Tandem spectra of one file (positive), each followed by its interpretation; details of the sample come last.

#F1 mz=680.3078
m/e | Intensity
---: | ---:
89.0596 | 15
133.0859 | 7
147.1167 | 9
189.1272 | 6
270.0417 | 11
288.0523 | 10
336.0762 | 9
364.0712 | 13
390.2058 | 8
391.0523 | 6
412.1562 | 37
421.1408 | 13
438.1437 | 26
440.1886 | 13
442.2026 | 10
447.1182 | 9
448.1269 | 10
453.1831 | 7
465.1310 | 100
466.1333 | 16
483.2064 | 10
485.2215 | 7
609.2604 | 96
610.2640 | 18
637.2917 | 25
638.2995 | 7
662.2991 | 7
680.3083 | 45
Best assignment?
Fragments with one fitting formula: 147.1167 C11H15+, 133.0859 C6H13O3+, 89.0596 C4H9O2+. Commonly read as 89.0596 (polyethylene glycol unit), though other structures fit. RT = 6.8 min

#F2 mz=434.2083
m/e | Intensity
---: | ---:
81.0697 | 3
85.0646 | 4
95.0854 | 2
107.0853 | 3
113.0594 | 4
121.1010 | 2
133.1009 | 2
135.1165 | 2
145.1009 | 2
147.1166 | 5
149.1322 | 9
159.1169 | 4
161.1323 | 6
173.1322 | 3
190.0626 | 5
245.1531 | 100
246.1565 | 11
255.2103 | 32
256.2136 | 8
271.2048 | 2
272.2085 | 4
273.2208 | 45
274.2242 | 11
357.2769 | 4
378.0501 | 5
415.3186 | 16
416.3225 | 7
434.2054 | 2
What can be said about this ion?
Fragments with one fitting formula: 161.1323 C12H17+, 149.1322 C11H17+. RT = 6.7 min

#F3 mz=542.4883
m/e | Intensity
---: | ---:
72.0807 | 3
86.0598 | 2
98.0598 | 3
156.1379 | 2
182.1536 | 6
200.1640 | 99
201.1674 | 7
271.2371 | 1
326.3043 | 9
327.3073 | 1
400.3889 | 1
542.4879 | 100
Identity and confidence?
Ion formula probably C31H64N3O4+. RT = 7.0 min.
Annotated peaks: 182.1536 = C11H20NO+ | 200.1640 = C11H22NO2+ | 326.3043 = C20H40NO2+ | 542.4879 = precursor

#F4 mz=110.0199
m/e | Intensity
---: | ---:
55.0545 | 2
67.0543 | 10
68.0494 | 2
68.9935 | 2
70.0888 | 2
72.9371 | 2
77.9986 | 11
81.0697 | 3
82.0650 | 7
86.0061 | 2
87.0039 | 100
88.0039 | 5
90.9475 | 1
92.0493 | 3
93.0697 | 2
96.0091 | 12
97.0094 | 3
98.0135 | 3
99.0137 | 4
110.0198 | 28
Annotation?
Unknown. RT = 6.9 min

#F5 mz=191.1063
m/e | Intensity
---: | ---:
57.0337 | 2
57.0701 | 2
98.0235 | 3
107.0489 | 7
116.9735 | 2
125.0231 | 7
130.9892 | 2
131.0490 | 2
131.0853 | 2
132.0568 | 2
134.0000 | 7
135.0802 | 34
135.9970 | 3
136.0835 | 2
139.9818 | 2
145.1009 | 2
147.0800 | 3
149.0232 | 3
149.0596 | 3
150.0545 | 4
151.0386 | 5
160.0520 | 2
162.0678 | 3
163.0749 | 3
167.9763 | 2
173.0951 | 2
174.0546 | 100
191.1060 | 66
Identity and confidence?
The ion is C12H15O2+. This scan alone may not settle the call. RT = 6.7 min

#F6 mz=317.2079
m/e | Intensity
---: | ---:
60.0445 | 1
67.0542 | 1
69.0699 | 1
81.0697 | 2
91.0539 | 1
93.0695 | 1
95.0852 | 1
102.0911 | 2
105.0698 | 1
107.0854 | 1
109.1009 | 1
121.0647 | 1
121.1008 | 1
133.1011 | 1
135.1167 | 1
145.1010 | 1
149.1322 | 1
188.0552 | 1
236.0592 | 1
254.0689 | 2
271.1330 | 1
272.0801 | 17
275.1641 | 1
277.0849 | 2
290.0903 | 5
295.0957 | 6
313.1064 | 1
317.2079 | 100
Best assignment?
Ion formula probably C18H30NaO3+. This scan alone may not settle the call. RT = 6.9 min

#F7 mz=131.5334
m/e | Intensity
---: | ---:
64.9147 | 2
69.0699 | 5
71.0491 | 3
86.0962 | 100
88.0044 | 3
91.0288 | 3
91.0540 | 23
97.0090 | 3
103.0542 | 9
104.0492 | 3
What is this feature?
No confident match or formula. RT = 6.8 min

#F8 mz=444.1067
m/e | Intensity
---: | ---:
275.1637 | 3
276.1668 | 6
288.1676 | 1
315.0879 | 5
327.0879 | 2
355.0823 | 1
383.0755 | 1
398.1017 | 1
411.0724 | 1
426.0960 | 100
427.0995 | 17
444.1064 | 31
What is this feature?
Ion C25H18NO7+, likely [M+H]+ of C25H17NO7; structure open. RT = 6.8 min.
Chance of each structure for C25H17NO7 [M+H]+: COc1ccc2c3c(n(-c4ccc(O)c(C(=O)O)c4)c(=O)c2c1OC)-c1ccccc1C3=O 0.35 | none of these 0.65
Annotated peaks: 426.0960 = C25H16NO6+ | 444.1064 = precursor

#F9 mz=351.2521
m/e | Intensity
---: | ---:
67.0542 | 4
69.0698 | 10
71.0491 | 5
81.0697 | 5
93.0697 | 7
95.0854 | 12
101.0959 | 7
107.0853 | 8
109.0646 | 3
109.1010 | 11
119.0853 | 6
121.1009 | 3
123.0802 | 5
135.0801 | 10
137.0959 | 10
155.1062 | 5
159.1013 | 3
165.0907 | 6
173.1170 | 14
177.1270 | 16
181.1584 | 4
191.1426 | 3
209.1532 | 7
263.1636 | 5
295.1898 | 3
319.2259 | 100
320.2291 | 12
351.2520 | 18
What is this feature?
Ion C21H35O4+, likely [M+H]+ of C21H34O4; structure open. RT = 6.9 min.
Annotated peaks: 67.0542 = C5H7+ | 69.0698 = C5H9+ | 71.0491 = C4H7O+ | 81.0697 = C6H9+ | 93.0697 = C7H9+ | 95.0854 = C7H11+ | 101.0959 = C6H13O+ | 107.0853 = C8H11+ | 109.1010 = C8H13+ | 119.0853 = C9H11+ | 123.0802 = C8H11O+ | 135.0801 = C9H11O+ | 137.0959 = C9H13O+ | 155.1062 = C9H15O2+ | 165.0907 = C10H13O2+ | 173.1170 = C9H17O3+ | 177.1270 = C12H17O+ | 209.1532 = C13H21O2+ | 263.1636 = C16H23O3+ | 319.2259 = C20H31O3+ | 351.2520 = precursor

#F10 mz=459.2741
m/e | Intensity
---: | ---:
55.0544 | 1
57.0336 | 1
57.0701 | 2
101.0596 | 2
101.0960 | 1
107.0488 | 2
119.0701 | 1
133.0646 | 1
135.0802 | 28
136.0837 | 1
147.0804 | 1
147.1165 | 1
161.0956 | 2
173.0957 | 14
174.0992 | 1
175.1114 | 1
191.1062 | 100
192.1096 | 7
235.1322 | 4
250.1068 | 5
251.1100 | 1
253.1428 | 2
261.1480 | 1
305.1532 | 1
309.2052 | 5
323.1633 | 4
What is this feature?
Likely CCCCOCCOCC(O)COc1ccc(C(C)(C)c2ccc(OCC3CO3)cc2)cc1 (C27H38O6, [M+H]+). Class: Benzene and substituted derivatives. RT = 6.7 min.
Chance of each structure for C27H38O6 [M+H]+: CCCCOCCOCC(O)COc1ccc(C(C)(C)c2ccc(OCC3CO3)cc2)cc1 0.71 | none of these 0.29
Annotated peaks: 135.0802 = C9H11O+ | 173.0957 = C12H13O+ | 191.1062 = C12H15O2+ (piece *C(C)(C)c1ccc(OCC2CO2)cc1) | 235.1322 = C14H19O3+ | 309.2052 = C18H29O4+ (piece *C(C)(C)c1ccc(OCC(O)COCCOCCCC)cc1)

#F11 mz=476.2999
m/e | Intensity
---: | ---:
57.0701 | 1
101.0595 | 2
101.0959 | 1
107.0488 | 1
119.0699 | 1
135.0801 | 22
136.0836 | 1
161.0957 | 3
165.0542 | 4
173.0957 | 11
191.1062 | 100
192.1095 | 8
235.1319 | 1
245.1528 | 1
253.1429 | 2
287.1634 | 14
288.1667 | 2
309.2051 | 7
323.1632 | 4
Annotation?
Likely CCCCOCCOCC(O)COc1ccc(C(C)(C)c2ccc(OCC3CO3)cc2)cc1 (C27H38O6, [M+NH4]+). RT = 6.7 min.
Chance of each structure for C27H38O6 [M+NH4]+: CCCCOCCOCC(O)COc1ccc(C(C)(C)c2ccc(OCC3CO3)cc2)cc1 0.78 | none of these 0.22
Annotated peaks: 135.0801 = C9H11O+ | 165.0542 = C9H9O3+ | 173.0957 = C12H13O+ | 191.1062 = C12H15O2+ (piece *C(C)(C)c1ccc(OCC2CO2)cc1) | 287.1634 = C18H23O3+ | 309.2051 = C18H29O4+ (piece *C(C)(C)c1ccc(OCC(O)COCCOCCCC)cc1)

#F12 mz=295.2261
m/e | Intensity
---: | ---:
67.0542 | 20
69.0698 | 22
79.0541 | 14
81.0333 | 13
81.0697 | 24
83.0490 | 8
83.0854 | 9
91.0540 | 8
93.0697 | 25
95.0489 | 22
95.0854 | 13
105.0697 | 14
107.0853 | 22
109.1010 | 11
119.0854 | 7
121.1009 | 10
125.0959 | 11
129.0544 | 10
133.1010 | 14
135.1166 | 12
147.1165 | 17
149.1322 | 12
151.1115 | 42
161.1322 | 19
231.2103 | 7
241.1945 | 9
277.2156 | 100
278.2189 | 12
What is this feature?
Tentatively the lipid FA 18:3;O (C18H30O3, [M+H]+). RT = 6.8 min.
Annotated peaks: 67.0542 = C5H7+ | 69.0698 = C5H9+ | 79.0541 = C6H7+ | 81.0333 = C5H5O+ | 81.0697 = C6H9+ | 83.0490 = C5H7O+ | 83.0854 = C6H11+ | 91.0540 = C7H7+ | 93.0697 = C7H9+ | 95.0489 = C6H7O+ | 95.0854 = C7H11+ | 105.0697 = C8H9+ | 107.0853 = C8H11+ | 109.1010 = C8H13+ | 119.0854 = C9H11+ | 121.1009 = C9H13+ | 125.0959 = C8H13O+ | 129.0544 = C6H9O3+ | 133.1010 = C10H13+ | 135.1166 = C10H15+ | 147.1165 = C11H15+ | 149.1322 = C11H17+ | 151.1115 = C10H15O+ | 161.1322 = C12H17+ | 231.2103 = C17H27+ | 241.1945 = C18H25+ | 277.2156 = C18H29O2+

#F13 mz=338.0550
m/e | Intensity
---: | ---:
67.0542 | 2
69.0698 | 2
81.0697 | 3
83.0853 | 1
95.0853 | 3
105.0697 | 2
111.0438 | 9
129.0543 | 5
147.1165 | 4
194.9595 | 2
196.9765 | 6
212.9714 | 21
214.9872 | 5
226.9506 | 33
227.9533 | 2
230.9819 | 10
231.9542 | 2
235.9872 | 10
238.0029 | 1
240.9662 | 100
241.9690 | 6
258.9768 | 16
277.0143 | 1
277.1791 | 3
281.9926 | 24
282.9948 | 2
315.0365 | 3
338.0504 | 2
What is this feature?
Likely inorganic or metal-containing ion. RT = 6.7 min

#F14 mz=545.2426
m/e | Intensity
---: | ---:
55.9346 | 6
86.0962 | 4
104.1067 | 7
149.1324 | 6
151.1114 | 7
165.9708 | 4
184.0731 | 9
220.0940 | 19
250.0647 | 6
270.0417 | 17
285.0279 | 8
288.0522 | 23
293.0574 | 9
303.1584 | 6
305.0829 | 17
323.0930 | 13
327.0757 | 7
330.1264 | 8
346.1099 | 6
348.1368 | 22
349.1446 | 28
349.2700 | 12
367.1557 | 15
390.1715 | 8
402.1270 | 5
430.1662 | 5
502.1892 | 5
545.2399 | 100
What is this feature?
Fragments with one fitting formula: 151.1114 C10H15O+, 149.1324 C11H17+, 104.1067 C5H14NO+, 86.0962 C5H12N+. Commonly read as 104.1067 (choline), though other structures fit. RT = 6.7 min

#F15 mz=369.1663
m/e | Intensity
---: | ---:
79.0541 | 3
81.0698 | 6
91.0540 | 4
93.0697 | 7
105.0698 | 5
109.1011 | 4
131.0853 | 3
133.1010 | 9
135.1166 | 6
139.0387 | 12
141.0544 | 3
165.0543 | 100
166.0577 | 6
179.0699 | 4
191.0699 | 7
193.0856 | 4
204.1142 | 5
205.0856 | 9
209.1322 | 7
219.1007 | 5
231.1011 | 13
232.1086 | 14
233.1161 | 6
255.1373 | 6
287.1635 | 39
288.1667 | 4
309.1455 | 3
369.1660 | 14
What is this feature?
Ion C20H26NaO5+, likely [M+Na]+ of C20H26O5; structure open. RT = 6.7 min.
Chance of each structure for C20H26O5 [M+Na]+: COc1cc(C2C(C)C=CC3CCCCC32)oc(=O)c1COC(C)=O (in silico) 0.09 | CC=CC=CCCCCC=Cc1cc(OC)c(COC(C)=O)c(=O)o1 (in silico) 0.03 | none of these 0.88
Annotated peaks: 81.0698 = C6H9+ | 91.0540 = C7H7+ | 93.0697 = C7H9+ | 105.0698 = C8H9+ | 133.1010 = C10H13+ | 135.1166 = C10H15+ | 139.0387 = C7H7O3+ | 165.0543 = C9H9O3+ | 179.0699 = C10H11O3+ | 191.0699 = C11H11O3+ | 193.0856 = C11H13O3+ | 205.0856 = C12H13O3+ | 209.1322 = C16H17+ | 219.1007 = C13H15O3+ | 231.1011 = C14H15O3+ | 232.1086 = C14H16O3+• | 233.1161 = C14H17O3+ | 255.1373 = C17H19O2+ | 287.1635 = C18H23O3+ | 369.1660 = precursor

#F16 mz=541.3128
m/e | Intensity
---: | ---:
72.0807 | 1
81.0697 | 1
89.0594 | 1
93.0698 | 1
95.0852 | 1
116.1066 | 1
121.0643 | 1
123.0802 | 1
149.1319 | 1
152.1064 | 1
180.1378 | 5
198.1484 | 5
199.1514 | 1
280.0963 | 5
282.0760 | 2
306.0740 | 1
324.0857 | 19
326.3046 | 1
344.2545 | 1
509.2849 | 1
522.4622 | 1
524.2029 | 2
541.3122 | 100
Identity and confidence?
The ion is C30H46NaO7+. This scan alone may not settle the call. RT = 6.8 min

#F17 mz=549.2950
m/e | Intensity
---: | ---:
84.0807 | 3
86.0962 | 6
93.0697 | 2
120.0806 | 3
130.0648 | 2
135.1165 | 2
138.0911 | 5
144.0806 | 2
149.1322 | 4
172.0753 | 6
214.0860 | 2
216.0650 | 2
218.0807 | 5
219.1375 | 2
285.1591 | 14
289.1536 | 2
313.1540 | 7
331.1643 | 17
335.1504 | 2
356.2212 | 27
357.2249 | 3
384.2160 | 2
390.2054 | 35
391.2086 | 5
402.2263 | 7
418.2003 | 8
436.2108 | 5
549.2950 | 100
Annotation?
Candidate ion formulas, none certain: C32H41N2O6+ (score 0.88, explains 92%). If right, neutral C32H40N2O6, [M+H]+. Assuming C32H41N2O6+: fragments: 436.2108 C26H30NO5+, 418.2003 C26H28NO4+, 402.2263 C23H32NO5+, 390.2054 C25H28NO3+, 384.2160 C23H30NO4+, 356.2212 C22H30NO3+, 331.1643 C18H23N2O4+, 313.1540 C18H21N2O3+, 289.1536 C16H21N2O3+, 285.1591 C17H21N2O2+, 219.1375 C14H19O2+, 218.0807 C12H12NO3+, 216.0650 C12H10NO3+, 214.0860 C13H12NO2+, 172.0753 C11H10NO+, 149.1322 C11H17+, 144.0806 C10H10N+, 138.0911 C8H12NO+, 135.1165 C10H15+, 130.0648 C9H8N+, 120.0806 C8H10N+, 93.0697 C7H9+, 86.0962 C5H12N+, 84.0807 C5H10N+. RT = 6.8 min

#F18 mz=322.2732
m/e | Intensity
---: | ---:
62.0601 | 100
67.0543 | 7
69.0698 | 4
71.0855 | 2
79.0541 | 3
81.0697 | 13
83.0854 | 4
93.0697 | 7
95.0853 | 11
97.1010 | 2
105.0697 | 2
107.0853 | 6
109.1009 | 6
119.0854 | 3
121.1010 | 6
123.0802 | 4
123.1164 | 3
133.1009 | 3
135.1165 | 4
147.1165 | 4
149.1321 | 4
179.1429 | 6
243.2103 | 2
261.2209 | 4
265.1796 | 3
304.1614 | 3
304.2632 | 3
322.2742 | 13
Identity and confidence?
Tentatively the lipid NAE 18:3 (C20H35NO2, [M+H]+). RT = 6.9 min.
Annotated peaks: 62.0601 = C2H8NO+ | 67.0543 = C5H7+ | 69.0698 = C5H9+ | 81.0697 = C6H9+ | 83.0854 = C6H11+ | 93.0697 = C7H9+ | 95.0853 = C7H11+ | 107.0853 = C8H11+ | 109.1009 = C8H13+ | 121.1010 = C9H13+ | 135.1165 = C10H15+ | 149.1321 = C11H17+ | 179.1429 = C12H19O+ | 322.2742 = precursor

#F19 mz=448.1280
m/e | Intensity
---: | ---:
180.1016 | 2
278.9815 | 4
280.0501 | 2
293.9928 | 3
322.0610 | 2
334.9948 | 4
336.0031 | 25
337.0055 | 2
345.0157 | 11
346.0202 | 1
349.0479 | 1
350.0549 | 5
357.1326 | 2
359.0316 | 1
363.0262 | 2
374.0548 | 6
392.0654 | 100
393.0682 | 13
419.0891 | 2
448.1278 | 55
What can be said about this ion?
Likely metal adduct ion. RT = 6.9 min

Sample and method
Organism or sample type: Alternaria
MS platform: Q Exactive
Preparation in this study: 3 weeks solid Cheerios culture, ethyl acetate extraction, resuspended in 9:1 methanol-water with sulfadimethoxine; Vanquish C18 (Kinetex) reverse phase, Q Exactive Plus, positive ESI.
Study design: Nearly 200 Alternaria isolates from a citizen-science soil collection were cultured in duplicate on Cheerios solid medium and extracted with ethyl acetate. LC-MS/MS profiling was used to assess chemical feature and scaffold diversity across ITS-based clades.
Time: 3 weeks
Extract: ethyl acetate
Material: fungal culture extract
Method: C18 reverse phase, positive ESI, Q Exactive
Study: Chemical and Genetic Fungal Diversity
MassIVE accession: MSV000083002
